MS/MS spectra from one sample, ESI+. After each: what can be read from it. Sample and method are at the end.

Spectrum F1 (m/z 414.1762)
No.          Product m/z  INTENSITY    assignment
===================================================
1            99.044       508          C5H7O2+
2            101.060      768          C5H9O2+
3            111.044      350          C6H7O2+
4            127.039      503          C6H7O3+
5            129.091      254          C7H13O2+
6            155.034      428          C7H7O4+
7            169.050      216          C8H9O4+
8            187.060      389          C8H11O5+
9            227.107      197          C15H15O2+
10           259.097      180
11           273.112      266          C16H17O4+
12           287.092      182          C16H15O5+
13           287.128      289          C17H19O4+
14           301.107      259          C17H17O5+
15           315.123      463          C18H19O5+ (CH9NO4 lost)
16           319.119      283          C17H19O6+ (C2H9NO3 lost)
17           333.097      225          C17H17O7+ (C2H11NO2 lost)
18           333.134      528          C18H21O6+ (CH7NO3 lost)
19           343.118      260          C19H19O6+ (H9NO3 lost)
20           347.114      200
21           351.107      200          C17H19O8+ (C2H9NO lost)
22           351.144      350          C18H23O7+ (CH5NO2 lost)
23           361.129      662          C19H21O7+ (2 H2O + NH3 lost)
24           361.166      201
25           379.101      347
26           379.139      999          C19H23O8+ (H2O + NH3 lost)
27           397.151      584
28           414.177      248          C19H28NO9+ (precursor)
Annotation: C19H28NO9+; most likely C19H24O9 as [M+NH4]+. No structure assigned. This scan alone may not settle the call. Confidence 0.93. Eluted at 3.8 min.

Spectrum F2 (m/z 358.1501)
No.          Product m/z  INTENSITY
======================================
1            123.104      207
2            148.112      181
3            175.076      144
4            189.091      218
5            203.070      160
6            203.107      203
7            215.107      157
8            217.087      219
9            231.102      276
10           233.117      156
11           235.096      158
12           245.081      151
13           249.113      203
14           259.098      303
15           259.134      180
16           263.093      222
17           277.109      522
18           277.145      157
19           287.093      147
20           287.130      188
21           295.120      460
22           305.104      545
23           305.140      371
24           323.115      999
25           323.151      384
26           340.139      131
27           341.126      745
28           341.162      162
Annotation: Composition C16H24NO8+; not identified further. This scan alone may not settle the call. Eluted at 3.4 min.

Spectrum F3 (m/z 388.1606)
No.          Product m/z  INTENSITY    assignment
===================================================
1            87.044       44           C4H7O2+
2            89.060       999          C4H9O2+
3            133.086      699          C6H13O3+
4            177.112      188          C8H17O4+
5            221.138      26
6            283.175      35
7            307.118      20
8            327.202      31
9            335.113      27
10           353.123      35
11           371.228      266
Annotation: C17H26NO9+; most likely C17H22O9 as [M+NH4]+. No structure assigned. Confidence 0.87. Eluted at 3.4 min.

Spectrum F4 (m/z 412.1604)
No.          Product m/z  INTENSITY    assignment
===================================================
1            127.040      163          C6H7O3+
2            215.107      155          C14H15O2+
3            227.107      148          C15H15O2+
4            241.123      160          C16H17O2+
5            243.101      150          C15H15O3+
6            257.117      142          C16H17O3+
7            271.097      168          C16H15O4+
8            285.113      266          C17H17O4+
9            299.092      144          C17H15O5+
10           303.124      201          C17H19O5+
11           313.107      284          C18H17O5+ (CH9NO4 lost)
12           313.144      220
13           317.104      176
14           331.118      558          C18H19O6+ (CH7NO3 lost)
15           331.155      202
16           334.130      149
17           335.117      178
18           341.140      171
19           349.131      424
20           359.113      534          C19H19O7+ (2 H2O + NH3 lost)
21           359.151      384
22           363.109      166          C18H19O8+ (CH7NO lost)
23           377.125      999          C19H21O8+ (H2O + NH3 lost)
24           377.162      372
25           394.150      195          C19H24NO8+ (H2O lost)
26           395.133      917
27           395.179      150
28           412.158      240          C19H26NO9+ (precursor)
Annotation: C19H26NO9+; most likely C19H22O9 as [M+NH4]+. No structure assigned. Confidence 0.89. Eluted at 3.6 min.

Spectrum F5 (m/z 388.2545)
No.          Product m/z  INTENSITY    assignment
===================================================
1            89.060       999          C4H9O2+
2            133.086      705          C6H13O3+
3            177.112      199          C8H17O4+
4            215.107      62
5            219.101      61
6            229.087      68
7            243.102      73
8            245.118      67
9            247.097      93
10           261.115      118
11           275.095      98
12           279.126      72
13           289.110      178
14           289.146      63
15           293.106      98
16           307.084      60
17           307.121      218
18           317.106      100
19           317.142      76
20           321.101      66
21           325.132      134
22           335.116      254
23           335.153      119
24           353.088      64
25           353.128      367
26           353.163      90
27           371.133      157
28           371.228      295          C16H35O9+ (NH3 lost)
Annotation: Tentatively Octaethylene glycol, OCCOCCOCCOCCOCCOCCOCCOCCO (C16H34O9, [M+NH4]+). Confidence 0.60. Eluted at 3.5 min.
Chance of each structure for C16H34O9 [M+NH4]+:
  Octaethylene glycol, OCCOCCOCCOCCOCCOCCOCCOCCO, p=0.60
  not listed, p=0.40

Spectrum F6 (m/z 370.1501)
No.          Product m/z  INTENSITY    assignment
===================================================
1            129.055      210          C6H9O3+
2            201.091      164          C13H13O2+
3            215.107      184          C14H15O2+
4            229.087      174          C14H13O3+
5            229.123      184          C15H17O2+
6            243.103      220
7            243.138      159          C16H19O2+
8            245.118      195          C15H17O3+
9            247.096      182          C14H15O4+
10           261.112      252          C15H17O4+
11           271.097      204          C16H15O4+ (CH9NO4 lost)
12           271.133      286
13           275.093      225
14           289.107      511          C16H17O5+ (CH7NO3 lost)
15           289.144      331
16           299.128      165
17           307.119      440          C16H19O6+ (CH5NO2 lost)
18           317.103      423          C17H17O6+ (2 H2O + NH3 lost)
19           317.139      523
20           320.114      158          C16H18NO6+ (CH6O2 lost)
21           321.100      159
22           335.113      999          C17H19O7+ (H2O + NH3 lost)
23           335.150      713
24           338.125      236
25           352.141      344
26           353.125      958
27           353.162      406
28           370.150      424          C17H24NO8+ (precursor)
Annotation: C17H24NO8+; most likely C17H20O8 as [M+NH4]+. No structure assigned. Confidence 0.86. Eluted at 3.7 min.

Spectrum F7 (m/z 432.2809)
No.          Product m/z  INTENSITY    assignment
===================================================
1            87.044       56           C4H7O2+
2            89.060       999          C4H9O2+
3            131.070      23
4            133.086      720          C6H13O3+
5            177.112      183          C8H17O4+
6            221.139      31
7            371.228      20
8            415.254      180          C18H39O10+ (NH3 lost)
Annotation: [M+NH4]+ of C18H38O10, probably Nonaethylene glycol, OCCOCCOCCOCCOCCOCCOCCOCCOCCO. Likely class: Organooxygen compounds. Confidence 0.88. Eluted at 3.6 min.
Chance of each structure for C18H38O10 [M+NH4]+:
  Nonaethylene glycol, OCCOCCOCCOCCOCCOCCOCCOCCOCCO, p=0.88
  not listed, p=0.12

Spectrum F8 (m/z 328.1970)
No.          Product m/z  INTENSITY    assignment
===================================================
1            87.044       40           C4H7O2+
2            89.060       307          C4H9O2+
3            103.039      21
4            117.055      999          C5H9O3+
5            133.086      174          C6H13O3+
6            161.083      74
7            177.113      60           C8H17O4+
8            203.110      21
9            205.087      21
10           219.106      24
11           228.164      22
12           229.127      21
13           233.086      20
14           247.103      44
15           247.139      23
16           250.113      21
17           254.181      28
18           265.115      46
19           275.100      31
20           275.135      45
21           283.183      22
22           293.111      74
23           293.147      58
24           310.138      40
25           311.123      77
26           311.174      125
Annotation: [M+NH4]+ of C13H26O8; a weak lead is COC(=O)COCCOCCOCCOCCOCCO or something close to it. Confidence 0.52. Eluted at 3.6 min.
Chance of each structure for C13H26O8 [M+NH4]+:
  COC(=O)COCCOCCOCCOCCOCCO, p=0.23
  not listed, p=0.77

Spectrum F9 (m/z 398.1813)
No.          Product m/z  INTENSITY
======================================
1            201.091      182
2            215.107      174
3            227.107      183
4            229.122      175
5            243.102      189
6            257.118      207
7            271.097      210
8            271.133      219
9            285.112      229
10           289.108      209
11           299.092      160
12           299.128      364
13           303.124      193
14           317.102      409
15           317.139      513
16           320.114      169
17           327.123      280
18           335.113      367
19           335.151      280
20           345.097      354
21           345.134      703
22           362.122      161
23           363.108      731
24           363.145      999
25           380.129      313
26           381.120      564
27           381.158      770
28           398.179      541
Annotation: Losses from the precursor: H2O + NH3 to 363.145. No confident formula. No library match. Eluted at 3.7 min.

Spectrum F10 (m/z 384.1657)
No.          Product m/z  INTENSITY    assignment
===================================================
1            85.065       150          C5H9O+
2            99.044       220          C5H7O2+
3            101.060      140          C5H9O2+
4            111.044      146          C6H7O2+
5            143.071      165          C7H11O3+
6            215.107      185          C14H15O2+
7            229.122      137          C15H17O2+
8            243.102      197          C15H15O3+
9            257.117      240          C16H17O3+
10           271.097      139          C16H15O4+
11           275.128      163          C16H19O4+
12           285.112      265          C17H17O4+ (CH9NO4 lost)
13           289.109      161
14           303.123      409          C17H19O5+ (CH7NO3 lost)
15           307.123      139
16           313.107      155          C18H17O5+ (H9NO3 lost)
17           321.098      133          C16H17O7+ (C2H9NO lost)
18           321.135      315
19           331.118      498          C18H19O6+ (2 H2O + NH3 lost)
20           331.155      184
21           335.122      173
22           349.092      256
23           349.130      999
24           349.166      170
25           366.120      223
26           366.155      225          C18H24NO7+ (H2O lost)
27           367.103      193
28           367.143      885
Annotation: Composition C18H26NO8+; not identified further. Confidence 1.00. Eluted at 3.5 min.

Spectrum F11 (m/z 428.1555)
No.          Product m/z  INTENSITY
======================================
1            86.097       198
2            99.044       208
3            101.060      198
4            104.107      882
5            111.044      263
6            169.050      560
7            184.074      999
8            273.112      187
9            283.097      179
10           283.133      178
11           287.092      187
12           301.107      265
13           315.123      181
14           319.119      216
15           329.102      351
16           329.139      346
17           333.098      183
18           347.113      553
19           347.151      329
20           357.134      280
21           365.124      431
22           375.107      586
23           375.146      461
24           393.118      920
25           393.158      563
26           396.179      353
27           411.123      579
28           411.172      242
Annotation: Losses from the precursor: H2O + NH3 to 393.118. Low-mass fragments fit 169.050 C8H9O4+, 111.044 C6H7O2+, 104.107 C5H14NO+, 101.060 C5H9O2+, 99.044 C5H7O2+, 86.097 C5H12N+. Formula candidates: C19H26NO10+ (score 0.42, explains 63%). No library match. Eluted at 3.5 min.

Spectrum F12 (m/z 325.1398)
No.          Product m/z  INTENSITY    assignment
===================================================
1            113.060      121          C6H9O2+
2            124.076      119          C7H10NO+
3            138.055      120          C7H8NO2+
4            164.071      124          C9H10NO2+
5            190.086      132          C11H12NO2+
6            191.083      177
7            208.029      121
8            208.097      150          C11H14NO3+
9            220.097      105          C12H14NO3+
10           230.082      146          C13H12NO3+ (C2H9NO3 lost)
11           233.095      185
12           247.107      210          C13H15N2O3+ (C2H6O3 lost)
13           248.092      123          C13H14NO4+ (C2H7NO2 lost)
14           261.117      89
15           262.108      154          C14H16NO4+ (CH5NO2 lost)
16           265.119      187          C13H17N2O4+ (C2H4O2 lost)
17           275.103      999          C14H15N2O4+ (CH6O2 lost)
18           279.133      137
19           280.118      166          C14H18NO5+ (CH3NO lost)
20           289.113      96
21           290.103      130          C15H16NO5+ (H2O + NH3 lost)
22           293.114      587          C14H17N2O5+ (CH4O lost)
23           293.150      160
24           307.129      539          C15H19N2O5+ (H2O lost)
25           307.164      132
26           308.114      351          C15H18NO6+ (NH3 lost)
27           308.151      184
28           325.140      860          C15H21N2O6+ (precursor)
Annotation: [M+H]+ of C15H20N2O6; probably Quinoxalinedione + 2Methyl +, Cc1cc2[nH]c(=O)c(=O)n(CC(O)C(O)C(O)CO)c2cc1C or a near isomer. This scan alone may not settle the call. Confidence 0.72. Eluted at 3.6 min.
Chance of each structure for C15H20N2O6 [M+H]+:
  Quinoxalinedione + 2Methyl +, Cc1cc2[nH]c(=O)c(=O)n(CC(O)C(O)C(O)CO)c2cc1C, p=0.25
  not listed, p=0.75

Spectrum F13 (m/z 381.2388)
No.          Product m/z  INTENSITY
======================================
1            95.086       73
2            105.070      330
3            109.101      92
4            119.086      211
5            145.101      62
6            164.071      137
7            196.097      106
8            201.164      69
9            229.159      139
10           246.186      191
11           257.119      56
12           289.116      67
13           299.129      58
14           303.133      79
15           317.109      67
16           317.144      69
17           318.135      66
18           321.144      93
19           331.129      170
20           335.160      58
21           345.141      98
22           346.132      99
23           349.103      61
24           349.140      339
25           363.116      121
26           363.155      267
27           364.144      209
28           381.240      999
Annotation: Low-mass fragments fit 145.101 C11H13+, 119.086 C9H11+, 109.101 C8H13+, 105.070 C8H9+, 95.086 C7H11+. No confident formula. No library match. Eluted at 3.6 min.

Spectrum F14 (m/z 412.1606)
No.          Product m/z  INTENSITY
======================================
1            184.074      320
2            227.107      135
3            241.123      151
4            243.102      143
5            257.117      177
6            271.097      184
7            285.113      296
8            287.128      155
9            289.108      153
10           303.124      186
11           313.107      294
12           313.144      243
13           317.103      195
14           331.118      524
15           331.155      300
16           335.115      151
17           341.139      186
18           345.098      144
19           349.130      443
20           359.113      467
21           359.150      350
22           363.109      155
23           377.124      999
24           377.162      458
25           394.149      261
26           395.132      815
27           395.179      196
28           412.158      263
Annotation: Losses from the precursor: H2O to 394.149, H2O + NH3 to 377.124. No confident formula. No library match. Eluted at 3.8 min.

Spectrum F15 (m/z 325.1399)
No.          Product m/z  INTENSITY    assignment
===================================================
1            114.091      480          C6H12NO+
2            124.076      201          C7H10NO+
3            127.076      175          C7H11O2+
4            131.118      477          C6H15N2O+
5            173.096      137          C12H13O+
6            201.091      154          C13H13O2+
7            208.029      208
8            230.082      155          C13H12NO3+ (C2H9NO3 lost)
9            247.108      215          C13H15N2O3+ (C2H6O3 lost)
10           248.092      203          C13H14NO4+ (C2H7NO2 lost)
11           257.186      150
12           261.115      175
13           262.108      200          C14H16NO4+ (CH5NO2 lost)
14           265.118      278          C13H17N2O4+ (C2H4O2 lost)
15           275.103      437          C14H15N2O4+ (CH6O2 lost)
16           276.087      130          C14H14NO5+ (CH7NO lost)
17           279.132      199
18           280.118      205          C14H18NO5+ (CH3NO lost)
19           289.112      175
20           290.103      198          C15H16NO5+ (H2O + NH3 lost)
21           290.139      145
22           293.114      542          C14H17N2O5+ (CH4O lost)
23           293.150      310
24           307.128      624
25           307.164      223
26           308.114      406          C15H18NO6+ (NH3 lost)
27           308.151      309
28           325.139      999          C15H21N2O6+ (precursor)
Annotation: Composition C15H21N2O6+; not identified further. Confidence 0.94. Eluted at 3.8 min.

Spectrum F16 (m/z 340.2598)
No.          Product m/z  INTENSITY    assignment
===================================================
1            88.039       71           C3H6NO2+
2            96.081       218          C6H10N+
3            99.044       103          C5H7O2+
4            113.107      94           C6H13N2+
5            114.091      216          C6H12NO+
6            115.039      74           C5H7O3+
7            139.039      69           C7H7O3+
8            209.165      500          C12H21N2O+
9            227.176      222          C12H23N2O2+
10           234.113      68
11           259.133      73
12           262.108      93
13           263.139      66
14           276.124      73
15           277.109      80
16           287.128      74
17           290.103      94
18           294.135      66
19           304.119      78
20           305.103      160
21           305.140      154
22           308.114      133
23           322.130      233
24           322.166      77
25           322.249      999          C18H32N3O2+ (H2O lost)
26           323.117      217
27           323.155      179
28           340.259      955          C18H34N3O3+ (precursor)
Annotation: Tentatively O=C1CCCCCNC(=O)CCCCCNC(=O)CCCCCN1 (C18H33N3O3, [M+H]+). Likely class: Lactams. Confidence 0.65. Eluted at 3.6 min.
Chance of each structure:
  O=C1CCCCCNC(=O)CCCCCNC(=O)CCCCCN1 as [M+H]+, p=0.65
  6-[6-(6-aminohexanoylamino)hexanoylamino]hexanoic acid, NCCCCCC(=O)NCCCCCC(=O)NCCCCCC(=O)O as [M+H-H2O]+, p=0.03
  not listed, p=0.32

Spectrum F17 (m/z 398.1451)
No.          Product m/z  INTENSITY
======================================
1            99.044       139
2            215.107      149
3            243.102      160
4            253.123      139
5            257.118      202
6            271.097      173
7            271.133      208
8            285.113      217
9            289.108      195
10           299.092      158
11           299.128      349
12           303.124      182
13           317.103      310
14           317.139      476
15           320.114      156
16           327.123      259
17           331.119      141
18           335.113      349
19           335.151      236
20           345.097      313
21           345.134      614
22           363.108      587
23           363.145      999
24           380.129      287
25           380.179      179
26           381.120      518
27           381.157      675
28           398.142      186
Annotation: Composition C18H24NO9+; not identified further. Eluted at 3.7 min.

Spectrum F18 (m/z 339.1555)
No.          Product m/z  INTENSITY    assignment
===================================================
1            105.070      408          C8H9+
2            124.076      137          C7H10NO+
3            138.055      104          C7H8NO2+
4            145.101      228          C11H13+
5            157.102      103          C12H13+
6            159.117      215          C12H15+
7            187.112      321          C13H15O+
8            204.139      317          C13H18NO+
9            234.112      102          C13H16NO3+
10           247.107      102
11           251.140      425          C13H19N2O3+ (C3H4O3 lost)
12           261.123      172          C14H17N2O3+ (C2H6O3 lost)
13           262.108      147          C14H16NO4+ (C2H7NO2 lost)
14           265.155      120          C14H21N2O3+ (C2H2O3 lost)
15           275.133      93
16           276.123      131          C15H18NO4+ (CH5NO2 lost)
17           279.134      205          C14H19N2O4+ (C2H4O2 lost)
18           289.118      167          C15H17N2O4+ (CH6O2 lost)
19           293.149      163          C15H21N2O4+ (CH2O2 lost)
20           294.133      147          C15H20NO5+ (CH3NO lost)
21           303.130      105
22           304.120      143
23           307.130      494          C15H19N2O5+ (CH4O lost)
24           321.104      114
25           321.144      531          C16H21N2O5+ (H2O lost)
26           322.130      394
27           324.168      405
28           339.155      999          C16H23N2O6+ (precursor)
Annotation: Tentative composition C16H23N2O6+. This scan alone may not settle the call. Confidence 0.90. Eluted at 3.5 min.
Chance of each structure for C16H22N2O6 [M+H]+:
  Pyriferine b, C=C1CCC(OC)C(=O)C1=C(O)C1(C)NC(=O)CCC(N)C(=O)O1, p=0.11
  not listed, p=0.89

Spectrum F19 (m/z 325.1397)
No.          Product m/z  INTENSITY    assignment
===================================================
1            124.076      526          C7H10NO+
2            138.092      101          C8H12NO+
3            164.070      147          C9H10NO2+
4            220.097      121          C12H14NO3+
5            221.129      97           C12H17N2O2+
6            230.081      164          C13H12NO3+ (C2H9NO3 lost)
7            233.092      144          C12H13N2O3+ (C3H8O3 lost)
8            233.128      99           C13H17N2O2+ (C2H4O4 lost)
9            247.107      220          C13H15N2O3+ (C2H6O3 lost)
10           248.092      158          C13H14NO4+ (C2H7NO2 lost)
11           251.104      103          C12H15N2O4+ (C3H6O2 lost)
12           261.121      136
13           262.108      158          C14H16NO4+ (CH5NO2 lost)
14           265.118      213          C13H17N2O4+ (C2H4O2 lost)
15           275.103      805          C14H15N2O4+ (CH6O2 lost)
16           275.138      116
17           276.087      99           C14H14NO5+ (CH7NO lost)
18           279.132      169
19           280.118      175          C14H18NO5+ (CH3NO lost)
20           289.113      106
21           290.103      167          C15H16NO5+ (H2O + NH3 lost)
22           293.114      767          C14H17N2O5+ (CH4O lost)
23           293.150      234
24           307.128      642          C15H19N2O5+ (H2O lost)
25           307.165      198
26           308.114      391          C15H18NO6+ (NH3 lost)
27           308.151      187
28           325.139      999          C15H21N2O6+ (precursor)
Annotation: Composition C15H21N2O6+; not identified further. This scan alone may not settle the call. Confidence 0.91. Eluted at 3.5 min.

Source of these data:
Source given for the study: Ocean Environmental Samples
MS platform: Q Exactive
Method: Q Exactive
Title: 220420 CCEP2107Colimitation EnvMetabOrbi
Tags: Ocean
